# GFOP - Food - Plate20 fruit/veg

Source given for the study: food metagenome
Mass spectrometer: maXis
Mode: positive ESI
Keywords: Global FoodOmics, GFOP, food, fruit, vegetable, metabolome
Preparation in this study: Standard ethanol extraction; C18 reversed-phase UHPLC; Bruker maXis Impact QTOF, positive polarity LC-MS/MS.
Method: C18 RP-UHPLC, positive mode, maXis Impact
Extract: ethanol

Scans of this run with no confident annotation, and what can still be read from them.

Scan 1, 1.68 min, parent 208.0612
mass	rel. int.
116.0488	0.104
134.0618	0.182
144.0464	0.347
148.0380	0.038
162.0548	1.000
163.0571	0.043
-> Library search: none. No confident formula. Mass differences fit CH2O2 to 162.0548. Small ions: 116.0488 C8H6N+.

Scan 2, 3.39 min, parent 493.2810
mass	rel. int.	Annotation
129.1390	0.042	C7H17N2+
155.1179	0.186	C8H15N2O+
214.1906	0.051	C11H24N3O+
229.2022	0.191	C11H25N4O+
240.1714	0.048	C12H22N3O2+
251.0707	0.188	C16H11O3+
265.0861	0.568	C17H13O3+
266.0894	0.116
322.1454	0.048
419.1977	0.049	C25H27N2O4+ (loss of C3H10N2)
450.2377	0.046	C26H32N3O4+ (loss of C2H5N)
464.2549	0.132	C27H34N3O4+ (loss of CH3N)
476.2531	0.072	C28H34N3O4+ (loss of NH3)
493.2813	1.000	C28H37N4O4+ (precursor)
-> [M+H]+ of C28H36N4O4; a weak lead is O=C1C2c3cc(ccc3OC2c2ccc(O)cc2)C2CC(O)=NCCCN1CCCCNCCCN2 or something close to it. Confidence 0.51.
Chance of each structure for C28H36N4O4 [M+H]+: O=C1C2c3cc(ccc3OC2c2ccc(O)cc2)C2CC(O)=NCCCN1CCCCNCCCN2 (0.35); O=C1CC2NCCCNCCCCN(CCCN1)C(=O)C=Cc1ccc(O)c(c1)Oc1ccc2cc1 (0.12); O=C1CC2NCCCNCCCCN(CCCN1)C(=O)C1c3c(cccc32)OC1c1ccc(O)cc1 (0.11); O=C1CC2NCCCCNCCCN(CCCN1)C(=O)C1c3cc2ccc3OC1c1ccc(O)cc1 (0.06); none of these (0.36)

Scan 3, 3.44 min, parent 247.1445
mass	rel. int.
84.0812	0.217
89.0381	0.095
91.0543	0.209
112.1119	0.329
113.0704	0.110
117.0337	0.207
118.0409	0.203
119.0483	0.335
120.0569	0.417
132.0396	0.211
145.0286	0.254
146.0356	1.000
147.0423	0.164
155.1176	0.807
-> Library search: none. Formula candidates: C14H19N2O2+ 0.70. Under C14H19N2O2+: main product ions: 155.1176 C8H15N2O+, 145.0286 C9H5O2+, 119.0483 C8H7O+, 117.0337 C8H5O+, 113.0704 C5H9N2O+, 112.1119 C7H14N+, 91.0543 C7H7+, 89.0381 C7H5+, 84.0812 C5H10N+.

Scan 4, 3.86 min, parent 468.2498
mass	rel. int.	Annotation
145.0286	0.208	C9H5O2+
147.0438	0.560	C9H7O2+
148.0479	0.062
177.0551	1.000	C10H9O3+
178.0584	0.129
204.1022	0.335	C12H14NO2+
234.1125	0.391	C13H16NO3+
235.1160	0.053
275.1750	0.122	C16H23N2O2+
292.2020	0.316	C16H26N3O2+
305.1851	0.143	C17H25N2O3+
322.2129	0.330	C17H28N3O3+
323.2174	0.062
468.2502	0.172	C26H34N3O5+ (precursor)
-> [M+H]+ of C26H33N3O5; a weak lead is COc1cc(C=CC(=O)NCCCCN(CCCN)C(=O)C=Cc2ccc(O)cc2)ccc1O or something close to it. Confidence 0.53.
Chance of each structure for C26H33N3O5 [M+H]+: COc1cc(C=CC(=O)NCCCCN(CCCN)C(=O)C=Cc2ccc(O)cc2)ccc1O (0.12); COc1cc(C=CC(=O)NCCCCNCCCNC(=O)C=Cc2ccc(O)cc2)ccc1O (0.11); COc1cc(C=CC(=O)N(CCCCN)CCCNC(=O)C=Cc2ccc(O)cc2)ccc1O (0.10); COc1cc(C=CC(=O)NCCCNCCCCNC(=O)C=Cc2ccc(O)cc2)ccc1O (0.05); none of these (0.62)

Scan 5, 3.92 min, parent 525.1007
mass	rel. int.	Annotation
137.0592	0.048	C8H9O2+
147.0449	0.038
255.0658	0.554	C15H11O4+
256.0695	0.142
277.0467	1.000	C15H10NaO4+
278.0511	0.151
329.0353	0.055
439.1021	0.152	C23H19O9+ (loss of CH3NaO3)
440.1028	0.054
455.0652	0.077
481.1088	0.765	C23H22NaO10+ (loss of CO2)
482.1148	0.263
483.1195	0.037
525.0997	0.307	C24H22NaO12+ (precursor)
-> [M+Na]+ of C24H22O12; probably Malonyldaidzin, O=C(O)CC(=O)OCC1OC(Oc2ccc3c(=O)c(-c4ccc(O)cc4)coc3c2)C(O)C(O)C1O or a near isomer. Confidence 0.83.
Chance of each structure for C24H22O12 [M+Na]+: Malonyldaidzin, O=C(O)CC(=O)OCC1OC(Oc2ccc3c(=O)c(-c4ccc(O)cc4)coc3c2)C(O)C(O)C1O (0.43); O=C(O)CC(=O)OCC1OC(Oc2cc(O)c3c(=O)c(-c4ccccc4)coc3c2)C(O)C(O)C1O (0.07); none of these (0.50)

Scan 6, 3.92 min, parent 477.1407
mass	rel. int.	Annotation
271.0558	0.091
327.0865	1.000	C18H15O6+
328.0912	0.271
353.1011	0.155	C20H17O6+
357.0975	0.511	C19H17O7+
358.1023	0.112
367.1184	0.163	C21H19O6+
381.0981	0.251	C21H17O7+ (loss of C2H8O4)
382.1000	0.060
393.0981	0.133	C22H17O7+ (loss of CH8O4)
395.1092	0.069
405.0996	0.138
423.1085	0.146	C23H19O8+ (loss of 3 H2O)
441.1169	0.124	C23H21O9+ (loss of 2 H2O)
-> [M+H]+ of C23H24O11; probably COc1cc(-c2cc(=O)c3c(O)c(C4OC(CO)C(O)C(O)C4O)c(OC)cc3o2)ccc1O or a near isomer. Confidence 0.82.

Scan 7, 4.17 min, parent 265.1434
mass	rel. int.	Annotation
97.0289	0.139	C5H5O2+
117.0700	0.090	C9H9+
123.0802	0.243	C8H11O+
125.0960	0.089	C8H13O+
133.0641	0.117	C9H9O+
141.0910	0.203	C8H13O2+
145.0650	0.142	C10H9O+
147.0812	0.109	C10H11O+
151.0764	0.172
165.0911	0.140	C10H13O2+
167.1069	1.000	C10H15O2+ (loss of C5H6O2)
201.1305	0.132
219.1360	0.106
247.1331	0.098	C15H19O3+ (loss of H2O)
-> Likely formula C15H20O4 ([M+H]+, ion C15H21O4+). Confidence 0.71.

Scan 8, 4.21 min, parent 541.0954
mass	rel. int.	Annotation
271.0594	0.291	C15H11O5+
272.0648	0.044
293.0414	1.000	C15H10NaO5+
294.0464	0.184
295.0434	0.022
327.0155	0.036
345.0281	0.057
346.0370	0.021
363.0429	0.066
455.0940	0.130	C21H20NaO10+ (loss of C3H2O3)
456.0984	0.039
497.1068	0.078	C23H22NaO11+ (loss of CO2)
523.0840	0.028
541.0948	0.450	C24H22NaO13+ (precursor)
-> [M+Na]+ of C24H22O13; probably Malonylgenistin, O=C(O)CC(=O)OCC1OC(Oc2cc(O)c3c(=O)c(-c4ccc(O)cc4)coc3c2)C(O)C(O)C1O or a near isomer. Confidence 0.75.
Chance of each structure for C24H22O13 [M+Na]+: Malonylgenistin, O=C(O)CC(=O)OCC1OC(Oc2cc(O)c3c(=O)c(-c4ccc(O)cc4)coc3c2)C(O)C(O)C1O (0.23); O=C(O)CC(=O)OCC1OC(Oc2cc(O)c3c(=O)cc(-c4ccc(O)cc4)oc3c2)C(O)C(O)C1O (0.16); none of these (0.61)

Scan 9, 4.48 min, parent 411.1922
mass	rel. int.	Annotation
117.0335	0.045	C8H5O+
119.0487	0.041	C8H7O+ (piece *C=Cc1ccc(O)cc1)
145.0284	0.378	C9H5O2+
146.0314	0.037
147.0441	0.448	C9H7O2+ coumaroyl acylium
148.0472	0.052
149.0595	0.047	C9H9O2+
177.0548	1.000	C10H9O3+ feruloyl acylium
178.0578	0.110
218.1171	0.034
235.1445	0.089	C13H19N2O2+ (piece *NCCCCNC(=O)C=Cc1ccc(O)cc1)
248.1267	0.020
265.1556	0.064	C14H21N2O3+
-> [M+H]+ of C23H26N2O5, probably COc1cc(C=CC(=O)NCCCCNC(=O)C=Cc2ccc(O)cc2)ccc1O. Confidence 0.72.
Chance of each structure for C23H26N2O5 [M+H]+: COc1cc(C=CC(=O)NCCCCNC(=O)C=Cc2ccc(O)cc2)ccc1O (0.72); Coumaroyl feruloylputrescine, COc1cc(C=CC(=O)N(CCCCN)C(=O)C=Cc2ccc(O)cc2)ccc1O (0.04); none of these (0.24)

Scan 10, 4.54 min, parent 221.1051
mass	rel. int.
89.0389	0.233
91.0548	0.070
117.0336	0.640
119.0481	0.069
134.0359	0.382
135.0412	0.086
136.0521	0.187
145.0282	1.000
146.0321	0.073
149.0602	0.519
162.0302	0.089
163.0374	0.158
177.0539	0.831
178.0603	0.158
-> Reads as calcium adduct ion (CaC6H19N3O3+). Confidence 0.62.

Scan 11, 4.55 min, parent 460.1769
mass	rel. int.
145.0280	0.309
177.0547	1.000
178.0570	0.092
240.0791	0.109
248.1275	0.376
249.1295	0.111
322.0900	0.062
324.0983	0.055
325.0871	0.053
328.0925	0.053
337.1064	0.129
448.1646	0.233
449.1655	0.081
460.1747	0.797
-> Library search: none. No confident formula.

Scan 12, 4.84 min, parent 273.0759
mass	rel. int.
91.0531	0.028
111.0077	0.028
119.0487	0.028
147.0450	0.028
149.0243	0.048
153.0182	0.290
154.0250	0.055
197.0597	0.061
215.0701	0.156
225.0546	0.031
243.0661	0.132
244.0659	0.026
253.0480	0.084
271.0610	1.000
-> Likely formula C15H12O5 ([M+H]+, ion C15H13O5+).

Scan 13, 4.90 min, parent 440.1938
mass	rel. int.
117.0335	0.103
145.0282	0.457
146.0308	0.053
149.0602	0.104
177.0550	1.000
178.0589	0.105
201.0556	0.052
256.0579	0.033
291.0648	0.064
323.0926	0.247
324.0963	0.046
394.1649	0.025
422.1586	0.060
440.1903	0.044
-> Reads as metal adduct ion. Confidence 0.59.

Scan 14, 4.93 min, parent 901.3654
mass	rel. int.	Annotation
145.0264	0.021	C7H6NaO2+
175.0435	0.020
177.0556	0.162	C10H9O3+
178.0521	0.023
291.1310	0.025
325.1087	0.074	C20H13N4O+
413.2080	0.021
439.1912	0.046
459.1718	0.028
589.2557	0.044
703.3296	0.023
704.3299	0.031
899.3420	0.032
901.3638	1.000	C48H54N4NaO12+ (precursor)
-> Best ion formula, uncertain: C48H54N4NaO12+. Another ion of the same compound would help confirm this. Confidence 0.72.

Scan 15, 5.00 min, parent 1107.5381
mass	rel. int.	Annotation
159.0901	0.248
163.0607	0.296	C6H11O5+
169.0750	0.234
318.1817	0.292	C19H26O4+•
419.1959	0.396
421.3433	0.776	C28H46NaO+
422.3499	0.268	C28H47NaO+•
439.3562	1.000
440.3614	0.323
457.3692	0.494	C30H49O3+
542.2361	0.239
587.2636	0.233
588.2484	0.291
958.4123	0.245
-> Best ion formula, uncertain: C54H84NaO22+. The call may need more than this one scan. Confidence 0.55.
Chance of each structure for C54H84O22 [M+Na]+: CC1=C(O)C(=O)CC(OC2CC(C)(C)CC3C4=CCC5C6(C)CCC(OC7OC(C(=O)O)C(O)C(O)C7OC7OC(CO)C(O)C(O)C7OC7OC(CO)C(O)C(O)C7O)C(C)(CO)C6CCC5(C)C4(C)CCC23C)O1 (0.11); CC1=C(O)C(=O)CC(OC23CCC(C)(C)CC2C2=CCC4C5(C)CCC(OC6OC(C(=O)O)C(O)C(O)C6OC6OC(CO)C(O)C(O)C6OC6OC(CO)C(O)C(O)C6O)C(C)(CO)C5CCC4(C)C2(C)CC3C)O1 (0.04); none of these (0.85)

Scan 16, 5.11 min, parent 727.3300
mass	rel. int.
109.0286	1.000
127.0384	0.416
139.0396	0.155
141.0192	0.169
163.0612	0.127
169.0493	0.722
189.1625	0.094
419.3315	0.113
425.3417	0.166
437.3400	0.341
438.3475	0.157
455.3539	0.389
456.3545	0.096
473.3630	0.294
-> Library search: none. No confident formula. Small ions: 139.0396 C7H7O3+, 109.0286 C6H5O2+.

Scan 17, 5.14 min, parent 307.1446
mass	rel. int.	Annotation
91.0564	0.058
119.0497	0.303	C8H7O+
137.0589	0.037
144.0819	0.166
145.0826	0.039
147.0435	1.000	C9H7O2+
148.0482	0.096
-> Tentatively O=C(C=Cc1ccc(O)cc1)NCCc1c[nH]c2ccccc12 (C19H18N2O2, [M+H]+). Confidence 0.57.
Chance of each structure for C19H18N2O2 [M+H]+: O=C(C=Cc1ccc(O)cc1)NCCc1c[nH]c2ccccc12 (0.57); O=C(C=Cc1ccc(O)cc1)NCCc1cc2ccccc2[nH]1 (0.03); none of these (0.40)

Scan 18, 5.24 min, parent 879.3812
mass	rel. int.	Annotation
177.0544	1.000	C10H9O3+
178.0583	0.090
265.1545	0.113	C14H21N2O3+
291.1346	0.187	C15H19N2O4+
325.1072	0.146
351.0868	0.215
439.1869	0.847	C24H27N2O6+
440.1910	0.226
527.2884	0.136
615.2333	0.173	C34H35N2O9+
616.2389	0.090	C31H38NO12+
703.3348	0.772
704.3377	0.402
879.3806	0.302	C48H55N4O12+ (precursor)
-> Best ion formula, uncertain: C48H55N4O12+. Confidence 0.63.

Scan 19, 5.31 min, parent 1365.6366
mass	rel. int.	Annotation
97.0288	0.170	C5H5O2+
139.0388	0.782	C7H7O3+
141.0186	0.065	C6H5O4+
157.0499	0.559	C7H9O4+
163.0605	0.143	C6H11O5+
199.0604	0.868	C9H11O5+
200.0633	0.110
259.0813	1.000	C11H15O7+
260.0850	0.138
421.3465	0.215	C30H45O+
422.3512	0.069
439.3567	0.258	C30H47O2+
440.3611	0.078
457.3686	0.126	C30H49O3+
-> [M+H]+ of C64H100O31; a weak lead is CC(=O)OC1COC(OC2C(O)COC(OC3C(O)C(C)(C)CC4C5=CCC6C7(C)CCC(OC8OC(C(=O)O)C(O)C(O)C8OC8OC(CO)C(O)C(O)C8OC8OC(CO)C(O)C(O)C8O)C(C)(CO)C7CCC6(C)C5(C)CCC43C)C2O)C(OC(C)=O)C1OC(C)=O or something close to it. Class: Prenol lipids. Confidence 0.51.
Chance of each structure for C64H100O31 [M+H]+: CC(=O)OC1COC(OC2C(O)COC(OC3C(O)C(C)(C)CC4C5=CCC6C7(C)CCC(OC8OC(C(=O)O)C(O)C(O)C8OC8OC(CO)C(O)C(O)C8OC8OC(CO)C(O)C(O)C8O)C(C)(CO)C7CCC6(C)C5(C)CCC43C)C2O)C(OC(C)=O)C1OC(C)=O (0.51); none of these (0.49)

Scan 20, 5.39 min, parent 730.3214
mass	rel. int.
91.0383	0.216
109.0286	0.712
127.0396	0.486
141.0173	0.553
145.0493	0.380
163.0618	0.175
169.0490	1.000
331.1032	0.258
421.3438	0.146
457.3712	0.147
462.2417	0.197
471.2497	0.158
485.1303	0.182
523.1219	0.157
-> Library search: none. No confident formula. Small ions: 127.0396 C6H7O3+, 109.0286 C6H5O2+, 91.0383 C3H7O3+.

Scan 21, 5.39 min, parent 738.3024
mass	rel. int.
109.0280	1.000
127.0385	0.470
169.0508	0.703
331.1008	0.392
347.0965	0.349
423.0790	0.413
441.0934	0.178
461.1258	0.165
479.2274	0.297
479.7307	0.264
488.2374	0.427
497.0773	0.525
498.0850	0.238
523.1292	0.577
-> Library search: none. No confident formula. Small ions: 169.0508 C9H5N4+.

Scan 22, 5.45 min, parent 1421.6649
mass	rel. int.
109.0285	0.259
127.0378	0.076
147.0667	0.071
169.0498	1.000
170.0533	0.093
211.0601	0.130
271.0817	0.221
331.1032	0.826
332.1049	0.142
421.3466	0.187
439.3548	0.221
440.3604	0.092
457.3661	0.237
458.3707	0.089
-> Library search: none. No confident formula. Small ions: 147.0667 C7H7N4+, 109.0285 C6H5O2+.

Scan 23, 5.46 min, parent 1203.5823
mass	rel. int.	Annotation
97.0284	0.240	C5H5O2+
139.0389	0.844	C7H7O3+
140.0419	0.086
141.0183	0.135	C6H5O4+
157.0495	0.745	C7H9O4+
163.0609	0.096	C6H11O5+
199.0605	1.000	C9H11O5+
259.0815	0.911	C11H15O7+
260.0848	0.122
421.3469	0.223	C30H45O+
422.3514	0.089
439.3573	0.244	C30H47O2+
440.3612	0.083
457.3666	0.115	C30H49O3+
-> [M+H]+ of C58H90O26; a weak lead is Soyasaponin Ae, CC(=O)OC1COC(OC2C(O)COC(OC3C(O)C(C)(C)CC4C5=CCC6C7(C)CCC(OC8OC(C(=O)O)C(O)C(O)C8OC8OC(CO)C(O)C(O)C8O)C(C)(CO)C7CCC6(C)C5(C)CCC43C)C2O)C(OC(C)=O)C1OC(C)=O or something close to it. Confidence 0.67.
Chance of each structure for C58H90O26 [M+H]+: Soyasaponin Ae, CC(=O)OC1COC(OC2C(O)COC(OC3C(O)C(C)(C)CC4C5=CCC6C7(C)CCC(OC8OC(C(=O)O)C(O)C(O)C8OC8OC(CO)C(O)C(O)C8O)C(C)(CO)C7CCC6(C)C5(C)CCC43C)C2O)C(OC(C)=O)C1OC(C)=O (0.67); none of these (0.33)

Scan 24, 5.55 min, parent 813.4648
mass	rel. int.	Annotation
141.0184	0.542	C6H5O4+
145.0493	0.116	C6H9O4+
159.0295	0.180	C6H7O5+
163.0600	0.266	C6H11O5+
189.1643	0.119	C14H21+
201.1609	0.118
203.1797	0.114	C15H23+
219.1720	0.118
421.3492	0.598
439.3560	0.842	C30H47O2+
440.3605	0.429
457.3691	1.000	C30H49O3+
458.3703	0.311
615.3870	0.116	C36H55O8+
-> [M+H]+ of C42H68O15; a weak lead is Kudzusaponin SA1, CC1(C)CC2C3=CCC4C5(C)CCC(OC6OC(C(=O)O)C(O)C(O)C6OC6OC(CO)C(O)C(O)C6O)C(C)(CO)C5CCC4(C)C3(C)CCC2(C)C(O)C1O or something close to it. Confidence 0.52.
Chance of each structure for C42H68O15 [M+H]+: Kudzusaponin SA1, CC1(C)CC2C3=CCC4C5(C)CCC(OC6OC(C(=O)O)C(O)C(O)C6OC6OC(CO)C(O)C(O)C6O)C(C)(CO)C5CCC4(C)C3(C)CCC2(C)C(O)C1O (0.35); CC1(CO)CCC2(CO)C(O)CC3(C)C(=CCC4C5(C)CCC(OC6OC(C(=O)O)C(O)C(OC7OC(CO)C(O)C(O)C7O)C6O)C(C)(C)C5CCC43C)C2C1 (0.04); CC1(CO)CC(O)C2(C)CCC3(C)C(=CCC4C5(C)CCC(OC6OC(C(=O)O)C(O)C(O)C6OC6OC(CO)C(O)C(O)C6O)C(C)(CO)C5CCC43C)C2C1 (0.04); none of these (0.57)

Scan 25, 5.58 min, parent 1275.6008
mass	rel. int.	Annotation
109.0282	0.318	C6H5O2+
127.0407	0.047
141.0188	0.114	C6H5O4+
163.0609	0.057	C6H11O5+
169.0496	1.000	C8H9O4+
170.0539	0.088
211.0604	0.093	C10H11O5+
271.0823	0.137	C12H15O7+
331.1027	0.629	C14H19O9+
332.1059	0.083
421.3468	0.105	C30H45O+
439.3569	0.152	C30H47O2+
440.3625	0.052
457.3658	0.074	C30H49O3+
-> [M+H]+ of C61H94O28; probably Soyasaponin Af, CC(=O)OCC1OC(OC2C(O)COC(OC3C(O)C(C)(C)CC4C5=CCC6C7(C)CCC(OC8OC(C(=O)O)C(O)C(O)C8OC8OC(CO)C(O)C(O)C8O)C(C)(CO)C7CCC6(C)C5(C)CCC43C)C2O)C(OC(C)=O)C(OC(C)=O)C1OC(C)=O or a near isomer. Confidence 0.78.
Chance of each structure for C61H94O28 [M+H]+: Soyasaponin Af, CC(=O)OCC1OC(OC2C(O)COC(OC3C(O)C(C)(C)CC4C5=CCC6C7(C)CCC(OC8OC(C(=O)O)C(O)C(O)C8OC8OC(CO)C(O)C(O)C8O)C(C)(CO)C7CCC6(C)C5(C)CCC43C)C2O)C(OC(C)=O)C(OC(C)=O)C1OC(C)=O (0.78); none of these (0.22)

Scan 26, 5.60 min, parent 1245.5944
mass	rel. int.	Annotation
109.0284	0.285	C6H5O2+
127.0385	0.062	C6H7O3+
139.0385	0.045	C7H7O3+
169.0497	1.000	C8H9O4+
170.0531	0.085
211.0601	0.101	C10H11O5+
271.0819	0.148	C12H15O7+
331.1027	0.529	C14H19O9+
332.1061	0.092
421.3477	0.145	C30H45O+
439.3561	0.200	C30H47O2+
440.3589	0.058
457.3681	0.158	C30H49O3+
458.3733	0.072
-> [M+H]+ of C60H92O27; a weak lead is Soyasaponin Ah, CC(=O)OCC1OC(OC2C(O)COC(OC3C(O)C(C)(C)CC4C5=CCC6C7(C)CCC(OC8OC(C(=O)O)C(O)C(O)C8OC8OCC(O)C(O)C8O)C(C)(CO)C7CCC6(C)C5(C)CCC43C)C2O)C(OC(C)=O)C(OC(C)=O)C1OC(C)=O or something close to it. Confidence 0.69.
Chance of each structure for C60H92O27 [M+H]+: Soyasaponin Ah, CC(=O)OCC1OC(OC2C(O)COC(OC3C(O)C(C)(C)CC4C5=CCC6C7(C)CCC(OC8OC(C(=O)O)C(O)C(O)C8OC8OCC(O)C(O)C8O)C(C)(CO)C7CCC6(C)C5(C)CCC43C)C2O)C(OC(C)=O)C(OC(C)=O)C1OC(C)=O (0.69); none of these (0.31)

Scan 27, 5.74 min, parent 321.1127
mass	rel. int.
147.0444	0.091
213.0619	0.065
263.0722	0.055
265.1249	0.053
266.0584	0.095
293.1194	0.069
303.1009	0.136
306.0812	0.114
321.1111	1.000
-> Best ion formula, uncertain: C20H17O4+.

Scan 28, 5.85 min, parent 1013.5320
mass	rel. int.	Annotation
129.0553	0.092	C6H9O3+
141.0193	0.093
147.0648	0.075	C6H11O4+
203.1785	0.095	C15H23+
207.1747	0.099	C14H23O+
217.1949	0.090	C16H25+
405.3531	0.166	C30H45+
406.3515	0.074
423.3634	1.000	C30H47O+
424.3648	0.291
481.3695	0.111	C32H49O3+
493.3661	0.151	C33H49O3+
511.3779	0.286	C33H51O4+
512.3836	0.079
-> Likely formula C51H80O20 ([M+H]+, ion C51H81O20+). Confidence 0.80.
Chance of each structure for C51H80O20 [M+H]+: CC1OC(OC2C(OC3C(OC4CCC5(C)C(CCC6(C)C5CC=C5C7CC(C)(C)CC(OC=CC(=O)O)C7(C)CCC56C)C4(C)CO)OC(C(=O)O)C(O)C3O)OC(CO)C(O)C2O)C(O)C(O)C1O (0.45); none of these (0.55)

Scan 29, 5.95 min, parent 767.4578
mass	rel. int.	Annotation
141.0182	0.485	C6H5O4+
159.0293	0.173	C6H7O5+
189.1633	0.113	C14H21+
203.1798	0.307	C15H23+
217.1959	0.198	C16H25+
219.1741	0.104	C15H23O+
221.1902	0.173	C15H25O+
233.1922	0.157
247.2050	0.135	C17H27O+
405.3532	0.174	C30H45+
423.3633	1.000	C30H47O+
424.3657	0.355
441.3729	0.825	C30H49O2+
442.3764	0.290
-> [M+H]+ of C41H66O13; probably Soyasaponin IV, CC1(C)CC(O)C2(C)CCC3(C)C(=CCC4C5(C)CCC(OC6OC(C(=O)O)C(O)C(O)C6OC6OCC(O)C(O)C6O)C(C)(CO)C5CCC43C)C2C1 or a near isomer. Confidence 0.85.
Chance of each structure for C41H66O13 [M+H]+: Soyasaponin IV, CC1(C)CC(O)C2(C)CCC3(C)C(=CCC4C5(C)CCC(OC6OC(C(=O)O)C(O)C(O)C6OC6OCC(O)C(O)C6O)C(C)(CO)C5CCC43C)C2C1 (0.31); CC1(C)CC(O)C2(C)CCC3(C)C(=CCC4C5(C)CCC(OC6OC(C(=O)O)C(O)C(O)C6OC6OC(CO)C(O)C6O)C(C)(CO)C5CCC43C)C2C1 (0.05); none of these (0.64)
